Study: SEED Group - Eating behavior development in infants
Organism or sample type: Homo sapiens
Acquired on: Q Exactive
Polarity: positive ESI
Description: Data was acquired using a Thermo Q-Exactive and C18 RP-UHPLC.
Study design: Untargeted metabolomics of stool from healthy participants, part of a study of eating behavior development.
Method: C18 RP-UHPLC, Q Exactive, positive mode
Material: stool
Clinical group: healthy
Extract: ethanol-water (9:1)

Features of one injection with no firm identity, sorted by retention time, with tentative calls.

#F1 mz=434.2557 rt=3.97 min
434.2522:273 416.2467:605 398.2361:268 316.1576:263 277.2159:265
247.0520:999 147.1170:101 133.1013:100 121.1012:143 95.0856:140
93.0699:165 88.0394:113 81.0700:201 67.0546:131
Likely formula C21H39NO6S ([M+H]+, ion C21H40NO6S+). Confidence 0.84.
Peak assignments: 67.0546: C5H7+ | 81.0700: C6H9+ | 88.0394: C3H6NO2+ | 93.0699: C7H9+ | 95.0856: C7H11+ | 133.1013: C10H13+ | 147.1170: C11H15+ | 247.0520: C9H13NO5S+• | 277.2159: C18H29O2+ (loss of C3H11NO4S) | 316.1576: C15H26NO4S+ (loss of C6H14O2) | 398.2361: C21H36NO4S+ (loss of 2 H2O) | 416.2467: C21H38NO5S+ (loss of H2O) | 434.2522: C21H40NO6S+ precursor

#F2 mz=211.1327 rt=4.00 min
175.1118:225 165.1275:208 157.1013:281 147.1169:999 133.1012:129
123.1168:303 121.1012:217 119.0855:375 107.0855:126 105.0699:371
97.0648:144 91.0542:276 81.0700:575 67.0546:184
A weak lead: FA 12:2;O2, C12H20O4, [M+H-H2O]+. Confidence 0.51.
Peak assignments: 67.0546: C5H7+ (loss of C7H12O3) | 81.0700: C6H9+ (loss of C6H10O3) | 91.0542: C7H7+ (loss of C5H12O3) | 97.0648: C6H9O+ (loss of C6H10O2) | 105.0699: C8H9+ (loss of C4H10O3) | 107.0855: C8H11+ (loss of C4H8O3) | 119.0855: C9H11+ (loss of C3H8O3) | 123.1168: C9H15+ (loss of C3H4O3) | 133.1012: C10H13+ (loss of C2H6O3) | 147.1169: C11H15+ (loss of CH2O2 + H2O) | 157.1013: C12H13+ (loss of 3 H2O) | 165.1275: C11H17O+ (loss of CH2O2) | 175.1118: C12H15O+ (loss of 2 H2O)

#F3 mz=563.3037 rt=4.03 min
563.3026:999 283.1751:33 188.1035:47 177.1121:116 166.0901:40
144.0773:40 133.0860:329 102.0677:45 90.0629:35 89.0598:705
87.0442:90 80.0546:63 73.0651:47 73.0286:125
Likely formula C25H48O12 ([M+Na]+, ion C25H48NaO12+). Another ion of the same compound would help confirm this. Confidence 0.80.
Peak assignments: 73.0286: C3H5O2+ | 73.0651: C4H9O+ | 87.0442: C4H7O2+ | 89.0598: C4H9O2+ | 133.0860: C6H13O3+ | 177.1121: C8H17O4+ | 283.1751: C12H27O7+ | 563.3026: C25H48NaO12+ precursor

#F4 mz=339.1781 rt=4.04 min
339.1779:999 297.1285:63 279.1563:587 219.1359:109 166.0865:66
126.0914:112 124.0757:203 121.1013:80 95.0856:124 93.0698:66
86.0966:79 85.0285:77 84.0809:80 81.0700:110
Losses from the precursor: C2H4O2 to 279.1563. Low-mass fragments fit 126.0914 C7H12NO+, 95.0856 C7H11+, 93.0698 C7H9+, 86.0966 C5H12N+, 85.0285 C4H5O2+, 84.0809 C5H10N+, 81.0700 C6H9+.

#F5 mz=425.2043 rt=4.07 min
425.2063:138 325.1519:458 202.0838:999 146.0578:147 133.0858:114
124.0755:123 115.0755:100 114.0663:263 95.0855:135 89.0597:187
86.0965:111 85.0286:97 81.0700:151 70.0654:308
Best ion formula, uncertain: C24H29N2O5+. This spectrum alone may not be enough to confirm it. Confidence 0.64.
Ranked candidates for C24H28N2O5 [M+H]+: 12% COc1cc(C=CC(=O)NCCCCCNC(=O)C=Cc2ccc(O)cc2)ccc1O (in silico) | 88% not listed
Peak assignments: 70.0654: C4H8N+ | 81.0700: C6H9+ | 85.0286: C4H5O2+ | 86.0965: C5H12N+ | 95.0855: C7H11+ | 115.0755: C6H11O2+ | 124.0755: C7H10NO+ | 425.2063: C24H29N2O5+ precursor

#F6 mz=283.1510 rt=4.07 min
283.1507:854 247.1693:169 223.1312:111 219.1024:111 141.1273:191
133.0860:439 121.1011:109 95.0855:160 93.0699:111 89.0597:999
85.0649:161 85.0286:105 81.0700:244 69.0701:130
Best ion formula, uncertain: C13H24NaO5+. Confidence 0.83.
Peak assignments: 69.0701: C5H9+ | 81.0700: C6H9+ | 85.0286: C4H5O2+ (loss of C9H19NaO3) | 85.0649: C5H9O+ (loss of C8H15NaO4) | 89.0597: C4H9O2+ (loss of C9H15NaO3) | 93.0699: C7H9+ (loss of C6H15NaO5) | 95.0855: C7H11+ (loss of C6H13NaO5) | 133.0860: C6H13O3+ (loss of C7H11NaO2) | 141.1273: C9H17O+ (loss of C4H7NaO4) | 223.1312: C11H20NaO3+ (loss of C2H4O2) | 283.1507: C13H24NaO5+ precursor

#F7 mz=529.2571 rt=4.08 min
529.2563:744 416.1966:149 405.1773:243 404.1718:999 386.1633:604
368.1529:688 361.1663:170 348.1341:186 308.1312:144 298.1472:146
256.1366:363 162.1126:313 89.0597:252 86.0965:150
Low-mass fragments fit 162.1126 C7H16NO3+, 89.0597 C4H9O2+, 86.0965 C5H12N+. Candidate ion formulas, none certain: C25H41N2O8S+, score 0.13.

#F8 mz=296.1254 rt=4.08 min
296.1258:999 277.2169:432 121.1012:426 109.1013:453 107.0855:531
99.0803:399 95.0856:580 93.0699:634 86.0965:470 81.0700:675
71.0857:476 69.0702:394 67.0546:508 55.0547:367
Likely formula C16H19NO3 ([M+Na]+, ion C16H19NNaO3+). Another ion of the same compound would help confirm this. Confidence 0.82.
Peak assignments: 55.0547: C4H7+ | 67.0546: C5H7+ | 69.0702: C5H9+ | 71.0857: C5H11+ | 81.0700: C6H9+ | 86.0965: C5H12N+ | 93.0699: C7H9+ | 95.0856: C7H11+ | 99.0803: C6H11O+ (loss of C10H8NNaO2) | 107.0855: C8H11+ (loss of C8H8NNaO3) | 109.1013: C8H13+ (loss of C8H6NNaO3) | 296.1258: C16H19NNaO3+ precursor

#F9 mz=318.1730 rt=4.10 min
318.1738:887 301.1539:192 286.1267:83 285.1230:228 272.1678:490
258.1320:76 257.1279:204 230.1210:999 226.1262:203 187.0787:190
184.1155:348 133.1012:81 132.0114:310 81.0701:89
Likely formula C15H27NO4S ([M+H]+, ion C15H28NO4S+). Confidence 0.89.
Peak assignments: 81.0701: C6H9+ | 132.0114: C4H6NO2S+ (loss of C11H22O2) | 133.1012: C10H13+ (loss of C5H15NO4S) | 184.1155: C10H18NS+ (loss of C5H10O4) | 187.0787: C9H15O2S+ (loss of C6H13NO2) | 226.1262: C12H20NOS+ (loss of C3H8O3) | 230.1210: C11H20NO2S+ (loss of C4H8O2) | 272.1678: C14H26NO2S+ (loss of CH2O2) | 318.1738: C15H28NO4S+ precursor

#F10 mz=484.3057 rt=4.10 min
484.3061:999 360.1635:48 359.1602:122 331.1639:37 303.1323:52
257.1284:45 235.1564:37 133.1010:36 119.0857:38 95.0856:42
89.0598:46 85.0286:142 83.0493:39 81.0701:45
Best ion formula, uncertain: C29H42NO5+. This scan alone may not settle the call. Confidence 0.71.
Peak assignments: 81.0701: C6H9+ | 83.0493: C5H7O+ | 85.0286: C4H5O2+ | 95.0856: C7H11+ | 119.0857: C9H11+ | 133.1010: C10H13+ | 235.1564: C14H21NO2+• | 484.3061: C29H42NO5+ precursor

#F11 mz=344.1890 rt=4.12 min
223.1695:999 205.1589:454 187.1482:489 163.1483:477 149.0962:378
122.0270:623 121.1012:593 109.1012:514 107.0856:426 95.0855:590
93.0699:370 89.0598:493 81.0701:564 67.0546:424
Likely formula C17H29NO4S ([M+H]+, ion C17H30NO4S+). Confidence 0.85.
Peak assignments: 67.0546: C5H7+ | 81.0701: C6H9+ | 93.0699: C7H9+ | 95.0855: C7H11+ | 107.0856: C8H11+ | 109.1012: C8H13+ | 122.0270: C3H8NO2S+ | 149.0962: C10H13O+ (loss of C7H17NO3S) | 163.1483: C12H19+ (loss of C5H11NO4S) | 187.1482: C14H19+ (loss of C3H11NO4S) | 205.1589: C14H21O+ (loss of C3H9NO3S) | 223.1695: C14H23O2+ (loss of C3H7NO2S)

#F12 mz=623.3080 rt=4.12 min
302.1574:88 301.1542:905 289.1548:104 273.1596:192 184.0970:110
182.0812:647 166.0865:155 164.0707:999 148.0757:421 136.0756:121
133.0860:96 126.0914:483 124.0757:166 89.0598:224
Low-mass fragments fit 89.0598 C4H9O2+.

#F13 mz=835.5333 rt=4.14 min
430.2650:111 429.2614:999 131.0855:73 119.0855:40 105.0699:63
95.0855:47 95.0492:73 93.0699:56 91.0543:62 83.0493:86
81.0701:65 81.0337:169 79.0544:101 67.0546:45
Best ion formula, uncertain: C48H76NaO10+. Confidence 0.63.
Peak assignments: 67.0546: C5H7+ | 79.0544: C6H7+ | 81.0337: C5H5O+ | 81.0701: C6H9+ | 83.0493: C5H7O+ | 91.0543: C7H7+ | 93.0699: C7H9+ | 95.0492: C6H7O+ | 95.0855: C7H11+ | 105.0699: C8H9+ | 119.0855: C9H11+ | 131.0855: C10H11+

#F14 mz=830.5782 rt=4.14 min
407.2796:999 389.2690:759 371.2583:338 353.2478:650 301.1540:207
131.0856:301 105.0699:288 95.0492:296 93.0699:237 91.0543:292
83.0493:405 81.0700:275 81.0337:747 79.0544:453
Tentatively 3-alpha-7-beta-12-keto, CC(CCC(=O)O)C1CCC2C3C(O)CC4CC(O)CCC4(C)C3CC(=O)C12C or a related isomer (C24H38O5, [2M+NH4]+). Another ion of the same compound would help confirm this. Confidence 0.56.
Peak assignments: 79.0544: C6H7+ | 81.0337: C5H5O+ | 81.0700: C6H9+ | 83.0493: C5H7O+ | 91.0543: C7H7+ | 93.0699: C7H9+ | 95.0492: C6H7O+ | 105.0699: C8H9+ | 131.0856: C10H11+ | 353.2478: C24H33O2+ | 371.2583: C24H35O3+ | 389.2690: C24H37O4+ | 407.2796: C24H39O5+

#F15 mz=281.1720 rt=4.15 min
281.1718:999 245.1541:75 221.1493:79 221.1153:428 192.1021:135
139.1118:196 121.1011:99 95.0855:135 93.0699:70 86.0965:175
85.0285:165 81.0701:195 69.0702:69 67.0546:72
Low-mass fragments fit 95.0855 C7H11+, 86.0965 C5H12N+, 85.0285 C4H5O2+, 81.0701 C6H9+, 69.0702 C5H9+, 67.0546 C5H7+.

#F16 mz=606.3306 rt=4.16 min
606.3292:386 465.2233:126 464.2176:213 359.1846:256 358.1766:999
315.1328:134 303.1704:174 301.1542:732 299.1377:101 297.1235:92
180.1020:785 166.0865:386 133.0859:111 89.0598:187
Low-mass fragments fit 89.0598 C4H9O2+.

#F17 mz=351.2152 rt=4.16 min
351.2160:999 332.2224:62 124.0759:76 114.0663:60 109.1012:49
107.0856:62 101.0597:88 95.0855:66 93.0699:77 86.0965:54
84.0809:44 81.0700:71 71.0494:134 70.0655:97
Low-mass fragments fit 124.0759 C7H10NO+, 109.1012 C8H13+, 107.0856 C8H11+, 95.0855 C7H11+, 93.0699 C7H9+, 86.0965 C5H12N+, 84.0809 C5H10N+, 81.0700 C6H9+, 71.0494 C4H7O+, 70.0655 C4H8N+.

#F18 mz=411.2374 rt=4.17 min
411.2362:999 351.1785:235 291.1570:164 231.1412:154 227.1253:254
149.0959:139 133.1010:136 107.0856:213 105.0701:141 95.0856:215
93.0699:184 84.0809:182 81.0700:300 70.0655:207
Low-mass fragments fit 133.1010 C10H13+, 107.0856 C8H11+, 105.0701 C8H9+, 95.0856 C7H11+, 93.0699 C7H9+, 84.0809 C5H10N+, 81.0700 C6H9+, 70.0655 C4H8N+.

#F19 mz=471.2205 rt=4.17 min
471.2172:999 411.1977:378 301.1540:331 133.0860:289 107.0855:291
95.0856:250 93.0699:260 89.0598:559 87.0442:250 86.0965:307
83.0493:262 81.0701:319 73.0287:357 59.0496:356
Low-mass fragments fit 107.0855 C8H11+, 95.0856 C7H11+, 93.0699 C7H9+, 89.0598 C4H9O2+, 87.0442 C4H7O2+, 86.0965 C5H12N+, 83.0493 C5H7O+, 81.0701 C6H9+, 73.0287 C3H5O2+, 59.0496 C3H7O+.

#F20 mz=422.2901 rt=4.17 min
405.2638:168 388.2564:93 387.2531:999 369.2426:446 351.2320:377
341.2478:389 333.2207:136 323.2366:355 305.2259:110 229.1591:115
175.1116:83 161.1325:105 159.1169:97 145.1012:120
Tentatively 3a-7,12-diketo-cholanic-acid, CC(CCC(=O)O)C1CCC2C3C(=O)CC4CC(O)CCC4(C)C3CC(=O)C12C or a related isomer (C24H36O5, [M+NH4]+). Class: Steroids and steroid derivatives. Confidence 0.64.
Ranked candidates for C24H36O5 [M+NH4]+: 34% 3a-7,12-diketo-cholanic-acid, CC(CCC(=O)O)C1CCC2C3C(=O)CC4CC(O)CCC4(C)C3CC(=O)C12C | 5% 3alpha-Hydroxy-1,7-dioxo-5beta-cholan-24-oic Acid, CC(CCC(=O)O)C1CCC2C3C(=O)CC4CC(O)CC(=O)C4(C)C3CCC12C | 3% CC(CCC(=O)O)C1CCC2C3CC(=O)C4CC(=O)CCC4(C)C3CC(O)C12C | 58% not listed
Peak assignments: 145.1012: C11H13+ | 159.1169: C12H15+ | 161.1325: C12H17+ | 175.1116: C12H15O+ | 229.1591: C16H21O+ (loss of C8H19NO4) | 305.2259: C23H29+ (loss of CH11NO5) | 323.2366: C23H31O+ (loss of CH9NO4) | 333.2207: C24H29O+ (loss of H11NO4) | 341.2478: C23H33O2+ (loss of CH7NO3) | 351.2320: C24H31O2+ (loss of H9NO3) | 369.2426: C24H33O3+ (loss of 2 H2O + NH3) | 387.2531: C24H35O4+ (loss of H2O + NH3) | 405.2638: C24H37O5+ (loss of NH3)

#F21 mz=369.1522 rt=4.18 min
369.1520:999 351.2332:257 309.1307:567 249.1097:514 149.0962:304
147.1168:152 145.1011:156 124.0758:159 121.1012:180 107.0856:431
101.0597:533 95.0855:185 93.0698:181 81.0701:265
Losses from the precursor: C2H4O2 to 309.1307. Low-mass fragments fit 149.0962 C10H13O+, 147.1168 C11H15+, 145.1011 C11H13+, 124.0758 C7H10NO+, 107.0856 C8H11+, 95.0855 C7H11+, 93.0698 C7H9+, 81.0701 C6H9+.

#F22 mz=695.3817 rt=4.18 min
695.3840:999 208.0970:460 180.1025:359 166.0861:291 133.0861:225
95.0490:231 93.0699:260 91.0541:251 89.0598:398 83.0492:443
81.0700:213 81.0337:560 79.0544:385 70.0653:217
Low-mass fragments fit 133.0861 C6H13O3+, 93.0699 C7H9+, 91.0541 C7H7+, 89.0598 C4H9O2+, 81.0700 C6H9+, 81.0337 C5H5O+, 79.0544 C6H7+, 70.0653 C4H8N+.

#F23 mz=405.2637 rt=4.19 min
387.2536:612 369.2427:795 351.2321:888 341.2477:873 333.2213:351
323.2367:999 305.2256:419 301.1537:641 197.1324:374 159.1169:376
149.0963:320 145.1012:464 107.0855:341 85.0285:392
Losses from the precursor: H2O to 387.2536, 2 H2O to 369.2427, 3 H2O to 351.2321, CH2O2 + H2O to 341.2477. Low-mass fragments fit 159.1169 C12H15+, 149.0963 C10H13O+, 145.1012 C11H13+, 107.0855 C8H11+, 85.0285 C4H5O2+.

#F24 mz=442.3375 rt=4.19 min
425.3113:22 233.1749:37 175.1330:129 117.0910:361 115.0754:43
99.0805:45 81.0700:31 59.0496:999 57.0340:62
Likely PPG (7), CC(O)COC(C)COC(C)COC(C)COC(C)COC(C)COC(C)CO (C21H44O8, [M+NH4]+). Class: Organooxygen compounds. Confidence 0.86.
Ranked candidates for C21H44O8 [M+NH4]+: 86% PPG (7), CC(O)COC(C)COC(C)COC(C)COC(C)COC(C)COC(C)CO | 3% CC(O)COCC(C)OCC(C)OCC(C)OCC(C)OCC(C)OCC(C)O | 11% not listed
Peak assignments: 57.0340: C3H5O+ | 59.0496: C3H7O+ | 99.0805: C6H11O+ | 115.0754: C6H11O2+ | 117.0910: C6H13O2+ | 175.1330: C9H19O3+

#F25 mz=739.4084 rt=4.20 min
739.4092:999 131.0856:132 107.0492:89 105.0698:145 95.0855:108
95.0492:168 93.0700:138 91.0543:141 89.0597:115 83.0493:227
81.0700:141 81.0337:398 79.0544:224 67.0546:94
Low-mass fragments fit 131.0856 C10H11+, 105.0698 C8H9+, 95.0855 C7H11+, 93.0700 C7H9+, 91.0543 C7H7+, 89.0597 C4H9O2+, 83.0493 C5H7O+, 81.0700 C6H9+, 81.0337 C5H5O+, 79.0544 C6H7+, 67.0546 C5H7+.

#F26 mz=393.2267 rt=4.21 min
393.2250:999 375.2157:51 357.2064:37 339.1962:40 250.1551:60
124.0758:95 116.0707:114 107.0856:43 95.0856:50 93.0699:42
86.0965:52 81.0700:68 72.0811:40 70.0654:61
Losses from the precursor: H2O to 375.2157, 2 H2O to 357.2064, 3 H2O to 339.1962. Low-mass fragments fit 116.0707 C5H10NO2+, 107.0856 C8H11+, 95.0856 C7H11+, 93.0699 C7H9+, 86.0965 C5H12N+, 81.0700 C6H9+, 72.0811 C4H10N+, 70.0654 C4H8N+.

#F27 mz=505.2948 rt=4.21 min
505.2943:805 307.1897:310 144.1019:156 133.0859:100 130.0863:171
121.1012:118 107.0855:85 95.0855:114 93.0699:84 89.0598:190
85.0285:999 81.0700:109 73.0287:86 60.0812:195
Low-mass fragments fit 107.0855 C8H11+, 95.0855 C7H11+, 93.0699 C7H9+, 89.0598 C4H9O2+, 85.0285 C4H5O2+, 81.0700 C6H9+, 73.0287 C3H5O2+, 60.0812 C3H10N+.

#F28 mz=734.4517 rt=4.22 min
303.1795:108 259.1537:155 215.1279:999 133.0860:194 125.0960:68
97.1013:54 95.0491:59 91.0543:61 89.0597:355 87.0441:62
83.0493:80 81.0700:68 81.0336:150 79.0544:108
Likely formula C33H64O16 ([M+NH4]+, ion C33H68NO16+). This scan alone may not settle the call. Confidence 0.79.
Peak assignments: 79.0544: C6H7+ | 81.0336: C5H5O+ | 81.0700: C6H9+ | 83.0493: C5H7O+ | 87.0441: C4H7O2+ | 89.0597: C4H9O2+ | 91.0543: C7H7+ | 95.0491: C6H7O+ | 97.1013: C7H13+ | 125.0960: C8H13O+ | 133.0860: C6H13O3+ | 215.1279: C11H19O4+ | 259.1537: C13H23O5+ | 303.1795: C15H27O6+

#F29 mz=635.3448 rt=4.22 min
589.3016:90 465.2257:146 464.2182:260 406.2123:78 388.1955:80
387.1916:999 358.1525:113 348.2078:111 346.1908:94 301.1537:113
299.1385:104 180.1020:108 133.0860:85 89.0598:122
Low-mass fragments fit 133.0860 C6H13O3+, 89.0598 C4H9O2+.
